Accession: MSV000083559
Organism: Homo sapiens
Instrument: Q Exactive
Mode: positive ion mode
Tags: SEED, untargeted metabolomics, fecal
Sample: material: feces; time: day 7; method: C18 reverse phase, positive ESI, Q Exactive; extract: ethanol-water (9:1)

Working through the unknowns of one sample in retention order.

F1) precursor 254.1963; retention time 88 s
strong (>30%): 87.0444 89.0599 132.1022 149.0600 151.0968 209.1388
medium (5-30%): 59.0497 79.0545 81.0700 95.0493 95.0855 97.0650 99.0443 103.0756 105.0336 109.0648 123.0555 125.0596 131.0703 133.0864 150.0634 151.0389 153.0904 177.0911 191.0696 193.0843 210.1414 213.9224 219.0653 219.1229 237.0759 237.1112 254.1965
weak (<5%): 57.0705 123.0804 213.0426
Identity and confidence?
Ion formula probably C11H28NO5+. Class: Organooxygen compounds. This scan alone may not settle the call.
Peaks: m/z 57.0705 C4H9+; m/z 59.0497 C3H7O+; m/z 79.0545 C6H7+; m/z 81.0700 C6H9+; m/z 87.0444 C4H7O2+; m/z 89.0599 C4H9O2+; m/z 95.0493 C6H7O+; m/z 95.0855 C7H11+; m/z 97.0650 C6H9O+; m/z 99.0443 C5H7O2+; m/z 103.0756 C5H11O2+; m/z 109.0648 C7H9O+; m/z 123.0804 C8H11O+; m/z 125.0596 C7H9O2+; m/z 131.0703 C6H11O3+; m/z 133.0864 C6H13O3+; m/z 151.0968 C6H15O4+; m/z 209.1388 C9H21O5+ loss of C2H7N; m/z 254.1965 C11H28NO5+ (precursor)

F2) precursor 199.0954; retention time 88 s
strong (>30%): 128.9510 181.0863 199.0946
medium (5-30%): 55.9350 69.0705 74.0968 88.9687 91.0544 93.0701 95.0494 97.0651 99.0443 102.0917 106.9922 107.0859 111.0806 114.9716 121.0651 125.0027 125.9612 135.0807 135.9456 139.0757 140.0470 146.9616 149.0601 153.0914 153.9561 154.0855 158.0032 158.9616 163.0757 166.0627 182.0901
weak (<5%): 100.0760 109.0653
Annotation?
By mass alone: 107.0859 C8H11+, 93.0701 C7H9+, 91.0544 C7H7+, 69.0705 C5H9+. Formula: undetermined. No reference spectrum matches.

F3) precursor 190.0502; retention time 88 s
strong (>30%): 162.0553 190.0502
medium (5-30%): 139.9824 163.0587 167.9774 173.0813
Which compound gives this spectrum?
[M+H]+ of C10H7NO3, probably Kynurenic acid, O=C(O)c1cc(=O)c2ccccc2[nH]1. Class: Quinolines and derivatives.
Possible structures for C10H7NO3 [M+H]+ (probability): Kynurenic acid, O=C(O)c1cc(=O)c2ccccc2[nH]1: 0.75; other: 0.25
Peaks: m/z 162.0553 C9H8NO2+ loss of CO; m/z 190.0502 C10H8NO3+ (precursor)

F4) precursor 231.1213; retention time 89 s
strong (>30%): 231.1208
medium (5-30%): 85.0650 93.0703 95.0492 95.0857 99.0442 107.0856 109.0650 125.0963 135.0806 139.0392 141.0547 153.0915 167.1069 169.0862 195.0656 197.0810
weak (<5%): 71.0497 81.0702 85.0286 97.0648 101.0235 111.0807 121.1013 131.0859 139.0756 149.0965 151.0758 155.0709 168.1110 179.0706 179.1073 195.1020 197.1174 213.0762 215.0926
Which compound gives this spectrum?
Formula candidates: C11H19O5+ (score 0.77, explains 90%). Top candidate: [M+H]+ of C11H18O5. If C11H19O5+: assigned ions: 215.0926 C10H15O5+, 197.0810 C10H13O4+, 195.1020 C11H15O3+, 179.0706 C10H11O3+, 169.0862 C9H13O3+, 167.1069 C10H15O2+, 155.0709 C8H11O3+, 153.0915 C9H13O2+, 151.0758 C9H11O2+, 149.0965 C10H13O+, 141.0547 C7H9O3+, 139.0756 C8H11O2+, 135.0806 C9H11O+, 131.0859 C10H11+, 125.0963 C8H13O+, 121.1013 C9H13+, 111.0807 C7H11O+, 109.0650 C7H9O+, 107.0856 C8H11+, 101.0235 C4H5O3+, 99.0442 C5H7O2+, 97.0648 C6H9O+, 95.0857 C7H11+, 95.0492 C6H7O+, 93.0703 C7H9+, 85.0650 C5H9O+, 85.0286 C4H5O2+, 81.0702 C6H9+, 71.0497 C4H7O+. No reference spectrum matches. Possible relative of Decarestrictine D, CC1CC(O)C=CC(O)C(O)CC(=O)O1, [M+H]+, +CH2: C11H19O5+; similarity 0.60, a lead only.

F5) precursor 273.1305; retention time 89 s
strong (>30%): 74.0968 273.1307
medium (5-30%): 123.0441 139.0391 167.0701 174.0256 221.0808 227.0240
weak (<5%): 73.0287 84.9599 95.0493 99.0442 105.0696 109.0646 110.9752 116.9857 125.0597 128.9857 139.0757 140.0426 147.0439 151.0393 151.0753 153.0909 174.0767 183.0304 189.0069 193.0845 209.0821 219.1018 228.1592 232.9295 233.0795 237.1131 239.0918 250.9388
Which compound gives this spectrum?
Ion formula probably C11H22NaO6+. Another ion of the same compound would help confirm this.

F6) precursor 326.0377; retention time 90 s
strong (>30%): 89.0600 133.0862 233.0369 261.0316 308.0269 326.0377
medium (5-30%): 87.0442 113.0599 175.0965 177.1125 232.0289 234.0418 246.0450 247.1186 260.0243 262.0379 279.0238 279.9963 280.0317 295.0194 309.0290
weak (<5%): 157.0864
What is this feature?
Ion formula C11H12N5O3S2+; adduct and structure open.
Peaks: m/z 87.0442 C4H7O2+; m/z 113.0599 C6H9O2+; m/z 232.0289 C9H6N5OS+ loss of C2H6O2S; m/z 246.0450 C10H8N5OS+ loss of CH4O2S; m/z 260.0243 C10H6N5O2S+ loss of CH6OS; m/z 261.0316 C10H7N5O2S+•; m/z 279.9963 C9H6N5O2S2+ loss of C2H6O; m/z 280.0317 C10H10N5OS2+ loss of CH2O2; m/z 295.0194 C10H9N5O2S2+•; m/z 308.0269 C11H10N5O2S2+ loss of H2O; m/z 326.0377 C11H12N5O3S2+ (precursor)

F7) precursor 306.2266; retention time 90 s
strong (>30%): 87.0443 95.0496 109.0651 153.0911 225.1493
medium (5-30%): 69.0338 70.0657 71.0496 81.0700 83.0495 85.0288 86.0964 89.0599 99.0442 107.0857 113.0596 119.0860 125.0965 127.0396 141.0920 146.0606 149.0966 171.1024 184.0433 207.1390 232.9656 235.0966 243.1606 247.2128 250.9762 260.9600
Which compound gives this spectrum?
Ion formula probably C15H32NO5+.
Peaks: m/z 69.0338 C4H5O+; m/z 71.0496 C4H7O+; m/z 81.0700 C6H9+; m/z 83.0495 C5H7O+; m/z 85.0288 C4H5O2+; m/z 87.0443 C4H7O2+; m/z 89.0599 C4H9O2+; m/z 95.0496 C6H7O+; m/z 99.0442 C5H7O2+; m/z 107.0857 C8H11+; m/z 109.0651 C7H9O+; m/z 113.0596 C6H9O2+; m/z 119.0860 C9H11+; m/z 125.0965 C8H13O+; m/z 127.0396 C6H7O3+; m/z 141.0920 C8H13O2+; m/z 149.0966 C10H13O+; m/z 153.0911 C9H13O2+; m/z 207.1390 C13H19O2+ loss of C2H13NO3; m/z 225.1493 C13H21O3+ loss of C2H11NO2; m/z 243.1606 C13H23O4+ loss of C2H9NO

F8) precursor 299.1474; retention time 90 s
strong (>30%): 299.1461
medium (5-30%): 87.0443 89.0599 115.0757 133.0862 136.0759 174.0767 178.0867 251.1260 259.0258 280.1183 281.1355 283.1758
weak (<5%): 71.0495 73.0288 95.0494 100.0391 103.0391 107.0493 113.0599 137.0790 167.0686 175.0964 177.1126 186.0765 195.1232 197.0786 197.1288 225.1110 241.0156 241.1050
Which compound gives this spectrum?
Ion C13H24NaO6+, likely [M+Na]+ of C13H24O6; structure open. This scan alone may not settle the call.
Peaks: m/z 71.0495 C4H7O+; m/z 73.0288 C3H5O2+; m/z 87.0443 C4H7O2+; m/z 89.0599 C4H9O2+; m/z 95.0494 C6H7O+; m/z 103.0391 C4H7O3+; m/z 107.0493 C7H7O+; m/z 113.0599 C6H9O2+; m/z 115.0757 C6H11O2+; m/z 133.0862 C6H13O3+; m/z 167.0686 C7H12NaO3+; m/z 175.0964 C8H15O4+; m/z 177.1126 C8H17O4+; m/z 195.1232 C8H19O5+; m/z 197.0786 C8H14NaO4+; m/z 241.1050 C10H18NaO5+ loss of C3H6O; m/z 251.1260 C12H20NaO4+ loss of CH4O2; m/z 281.1355 C13H22NaO5+ loss of H2O; m/z 299.1461 C13H24NaO6+ (precursor)
